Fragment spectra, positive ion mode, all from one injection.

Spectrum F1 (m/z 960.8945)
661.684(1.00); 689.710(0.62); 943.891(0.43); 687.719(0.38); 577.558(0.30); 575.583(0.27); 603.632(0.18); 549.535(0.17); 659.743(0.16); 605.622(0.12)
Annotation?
Best ion formula, uncertain: C61H118NO6+. Class: Glycerolipids. (p = 0.83). tR 1826 s.
Peak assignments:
  577.558 = C38H73O3+
  605.622 = C41H81O2+
  659.743 = C47H95+
  661.684 = C45H89O2+
  943.891 = C61H117NO5+•

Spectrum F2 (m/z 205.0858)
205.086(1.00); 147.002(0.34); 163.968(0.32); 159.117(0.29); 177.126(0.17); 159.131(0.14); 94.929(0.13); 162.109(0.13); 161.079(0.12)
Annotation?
Best ion formula, uncertain: C12H13O3+. A better scan would help confirm this. tR 1812 s.

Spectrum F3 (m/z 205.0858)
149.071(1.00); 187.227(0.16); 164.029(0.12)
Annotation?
Best ion formula, uncertain: C12H13O3+. Some main peaks are unassigned, so the spectrum may be mixed. tR 1812 s.

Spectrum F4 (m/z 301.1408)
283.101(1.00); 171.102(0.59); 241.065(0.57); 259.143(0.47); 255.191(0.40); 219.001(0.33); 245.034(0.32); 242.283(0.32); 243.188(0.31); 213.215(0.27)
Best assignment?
Ion formula C16H22NaO4+; adduct and structure open. Another ion of the same compound would help confirm this. tR 1823 s.

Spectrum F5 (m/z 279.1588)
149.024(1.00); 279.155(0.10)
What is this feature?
Likely formula C16H22O4 ([M+H]+, ion C16H23O4+). Class: Benzene and substituted derivatives. (p = 0.77). tR 1776 s.
Peak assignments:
  149.024 = C8H5O3+
Ranked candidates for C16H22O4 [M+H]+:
  Dibutyl phthalate, CCCCOC(=O)c1ccccc1C(=O)OCCCC 27%
  Diisobutyl phthalate, CC(C)COC(=O)c1ccccc1C(=O)OCC(C)C 7%
  Octyl hydrogen phthalate, CCCCCCCCOC(=O)c1ccccc1C(=O)O 7%
  none of these 59%

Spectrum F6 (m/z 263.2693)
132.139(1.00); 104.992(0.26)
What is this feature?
Best ion formula, uncertain: C14H35N2O2+. (p = 0.74). tR 1803 s.
Peak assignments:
  132.139 = C7H18NO+

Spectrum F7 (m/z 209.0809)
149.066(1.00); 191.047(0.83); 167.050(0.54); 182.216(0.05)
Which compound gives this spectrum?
Best ion formula, uncertain: C11H13O4+. A better scan would help confirm this. Some main peaks are unassigned, so the spectrum may be mixed. tR 1801 s.

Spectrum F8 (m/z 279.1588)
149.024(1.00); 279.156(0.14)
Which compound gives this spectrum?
Likely formula C16H22O4 ([M+H]+, ion C16H23O4+). (p = 0.87). tR 1794 s.
Peak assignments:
  149.024 = C8H5O3+
  279.156 = C16H23O4+ (precursor)
Ranked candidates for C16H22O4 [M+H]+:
  Dibutyl phthalate, CCCCOC(=O)c1ccccc1C(=O)OCCCC 32%
  Diisobutyl phthalate, CC(C)COC(=O)c1ccccc1C(=O)OCC(C)C 10%
  Octyl hydrogen phthalate, CCCCCCCCOC(=O)c1ccccc1C(=O)O 6%
  none of these 52%

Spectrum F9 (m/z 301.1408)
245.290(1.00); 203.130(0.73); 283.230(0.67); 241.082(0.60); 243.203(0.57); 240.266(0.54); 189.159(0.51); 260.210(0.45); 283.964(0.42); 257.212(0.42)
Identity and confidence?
Best ion formula, uncertain: C16H22NaO4+. A better scan would help confirm this. tR 1788 s.

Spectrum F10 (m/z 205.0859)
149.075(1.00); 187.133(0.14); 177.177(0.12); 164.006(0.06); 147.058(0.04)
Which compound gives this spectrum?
Best ion formula, uncertain: C12H13O3+. A better scan would help confirm this. Some main peaks are unassigned, so the spectrum may be mixed. tR 1789 s.

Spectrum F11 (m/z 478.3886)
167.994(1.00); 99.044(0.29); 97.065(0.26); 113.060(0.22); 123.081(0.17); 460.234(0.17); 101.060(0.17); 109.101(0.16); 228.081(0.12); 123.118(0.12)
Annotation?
Best ion formula, uncertain: C29H52NO4+. tR 1796 s.

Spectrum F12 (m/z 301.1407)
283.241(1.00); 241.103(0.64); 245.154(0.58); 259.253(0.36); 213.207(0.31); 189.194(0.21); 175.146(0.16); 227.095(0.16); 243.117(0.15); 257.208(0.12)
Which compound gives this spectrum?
Ion formula C16H22NaO4+; adduct and structure open. Another ion of the same compound would help confirm this. tR 1812 s.

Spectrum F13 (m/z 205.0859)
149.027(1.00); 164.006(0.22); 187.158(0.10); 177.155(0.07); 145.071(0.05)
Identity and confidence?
Best ion formula, uncertain: C12H13O3+. Some main peaks are unassigned, so the spectrum may be mixed. tR 1800 s.

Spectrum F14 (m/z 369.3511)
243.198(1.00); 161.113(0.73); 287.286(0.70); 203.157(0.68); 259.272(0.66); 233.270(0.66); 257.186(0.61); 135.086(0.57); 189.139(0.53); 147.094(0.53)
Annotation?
Ion formula C27H45+; adduct and structure open. A better scan would help confirm this. Some main peaks are unassigned, so the spectrum may be mixed. tR 1821 s.

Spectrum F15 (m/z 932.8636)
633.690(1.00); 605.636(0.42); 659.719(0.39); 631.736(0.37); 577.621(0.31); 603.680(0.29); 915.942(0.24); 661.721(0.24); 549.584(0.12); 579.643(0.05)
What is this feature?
Likely formula C59H110O6 ([M+NH4]+, ion C59H114NO6+). tR 1775 s.

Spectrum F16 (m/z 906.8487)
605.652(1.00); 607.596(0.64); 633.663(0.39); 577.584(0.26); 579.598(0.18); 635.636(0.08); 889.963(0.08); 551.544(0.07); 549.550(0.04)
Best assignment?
Best ion formula, uncertain: C57H112NO6+. tR 1781 s.

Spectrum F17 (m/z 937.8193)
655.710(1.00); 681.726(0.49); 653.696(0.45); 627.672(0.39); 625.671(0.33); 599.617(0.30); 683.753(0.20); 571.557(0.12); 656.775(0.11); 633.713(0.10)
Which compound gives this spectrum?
Likely formula C59H110O6 ([M+Na]+, ion C59H110NaO6+). A better scan would help confirm this. (p = 0.83). tR 1777 s.

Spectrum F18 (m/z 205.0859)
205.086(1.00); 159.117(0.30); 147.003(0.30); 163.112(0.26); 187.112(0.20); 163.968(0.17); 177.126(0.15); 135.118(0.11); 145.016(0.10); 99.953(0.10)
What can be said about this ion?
Best ion formula, uncertain: C12H13O3+. A better scan would help confirm this. tR 1800 s.

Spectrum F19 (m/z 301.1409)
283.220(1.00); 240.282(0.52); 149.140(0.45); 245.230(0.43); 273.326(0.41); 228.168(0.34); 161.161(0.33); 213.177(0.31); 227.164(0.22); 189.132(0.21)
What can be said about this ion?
Best ion formula, uncertain: C16H22NaO4+. A better scan would help confirm this. tR 1778 s.

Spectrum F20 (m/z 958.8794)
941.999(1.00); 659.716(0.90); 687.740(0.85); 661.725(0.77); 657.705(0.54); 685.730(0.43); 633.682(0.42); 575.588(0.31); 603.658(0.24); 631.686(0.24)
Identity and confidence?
Best ion formula, uncertain: C61H116NO6+. tR 1786 s.

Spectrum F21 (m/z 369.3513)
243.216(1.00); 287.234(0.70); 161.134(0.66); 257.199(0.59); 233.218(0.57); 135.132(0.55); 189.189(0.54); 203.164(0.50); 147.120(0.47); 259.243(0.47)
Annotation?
Best ion formula, uncertain: C27H45+. A better scan would help confirm this. Some main peaks are unassigned, so the spectrum may be mixed. tR 1789 s.

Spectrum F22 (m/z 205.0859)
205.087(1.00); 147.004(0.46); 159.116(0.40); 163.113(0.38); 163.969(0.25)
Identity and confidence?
Best ion formula, uncertain: C12H13O3+. A better scan would help confirm this. tR 1823 s.

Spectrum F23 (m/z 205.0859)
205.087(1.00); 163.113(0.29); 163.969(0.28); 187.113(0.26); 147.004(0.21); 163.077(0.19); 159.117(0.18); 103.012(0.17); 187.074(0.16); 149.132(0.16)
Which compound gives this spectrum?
Best ion formula, uncertain: C12H13O3+. A better scan would help confirm this. tR 1789 s.

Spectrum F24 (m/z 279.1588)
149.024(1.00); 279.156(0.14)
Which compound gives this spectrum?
Likely formula C16H22O4 ([M+H]+, ion C16H23O4+). Class: Benzene and substituted derivatives. (p = 0.80). tR 1819 s.
Peak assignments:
  149.024 = C8H5O3+
Ranked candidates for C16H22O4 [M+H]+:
  Dibutyl phthalate, CCCCOC(=O)c1ccccc1C(=O)OCCCC 29%
  Diisobutyl phthalate, CC(C)COC(=O)c1ccccc1C(=O)OCC(C)C 8%
  Octyl hydrogen phthalate, CCCCCCCCOC(=O)c1ccccc1C(=O)O 7%
  2-Methyl butyl propyl phthalate, CCCOC(=O)c1ccccc1C(=O)OCC(C)CC 3%
  none of these 53%

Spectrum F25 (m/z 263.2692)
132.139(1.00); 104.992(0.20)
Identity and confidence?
Best ion formula, uncertain: C14H35N2O2+. (p = 0.74). tR 1792 s.
Peak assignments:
  132.139 = C7H18NO+

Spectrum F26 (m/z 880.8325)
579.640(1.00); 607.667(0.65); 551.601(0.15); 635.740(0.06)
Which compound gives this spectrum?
Best ion formula, uncertain: C55H110NO6+. A better scan would help confirm this. tR 1779 s.

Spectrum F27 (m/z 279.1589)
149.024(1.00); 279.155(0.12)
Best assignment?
Likely formula C16H22O4 ([M+H]+, ion C16H23O4+). Class: Benzene and substituted derivatives. (p = 0.90). tR 1830 s.
Peak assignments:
  149.024 = C8H5O3+
Ranked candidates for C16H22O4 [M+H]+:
  Dibutyl phthalate, CCCCOC(=O)c1ccccc1C(=O)OCCCC 29%
  Diisobutyl phthalate, CC(C)COC(=O)c1ccccc1C(=O)OCC(C)C 8%
  Octyl hydrogen phthalate, CCCCCCCCOC(=O)c1ccccc1C(=O)O 7%
  2-Methyl butyl propyl phthalate, CCCOC(=O)c1ccccc1C(=O)OCC(C)CC 3%
  none of these 53%

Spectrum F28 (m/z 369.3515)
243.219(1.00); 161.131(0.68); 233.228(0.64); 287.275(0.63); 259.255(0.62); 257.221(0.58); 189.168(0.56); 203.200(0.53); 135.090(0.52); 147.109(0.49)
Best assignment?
Ion formula C27H45+; adduct and structure open. A better scan would help confirm this. Some main peaks are unassigned, so the spectrum may be mixed. tR 1778 s.

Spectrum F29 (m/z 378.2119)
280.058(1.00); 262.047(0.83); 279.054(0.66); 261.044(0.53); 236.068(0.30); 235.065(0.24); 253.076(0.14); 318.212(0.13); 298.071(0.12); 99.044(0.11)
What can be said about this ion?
Fragments with one fitting formula: 99.044 C5H7O2+. No formula scored well. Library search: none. tR 1805 s.

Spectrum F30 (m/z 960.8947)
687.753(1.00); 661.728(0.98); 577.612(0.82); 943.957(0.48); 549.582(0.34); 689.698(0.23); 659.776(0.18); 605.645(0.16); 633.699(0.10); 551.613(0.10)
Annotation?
Best ion formula, uncertain: C61H118NO6+. A better scan would help confirm this. tR 1815 s.

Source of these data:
Species: Homo sapiens
MS platform: LTQ Orbitrap Velos
Preparation in this study: Lipids extracted from cell monolayers by chloroform/methanol (MPLEx); lipid phase analysed by LC-MS/MS on an LTQ Orbitrap Velos, positive mode.
Extract: chloroform/methanol lipid phase (MPLEx)
Material: hepatocarcinoma cell line cells
Method: lipidomics LC-MS/MS positive mode, LTQ Orbitrap Velos
Time: 24 h
Treatment: mock infection (no virus)
Dataset: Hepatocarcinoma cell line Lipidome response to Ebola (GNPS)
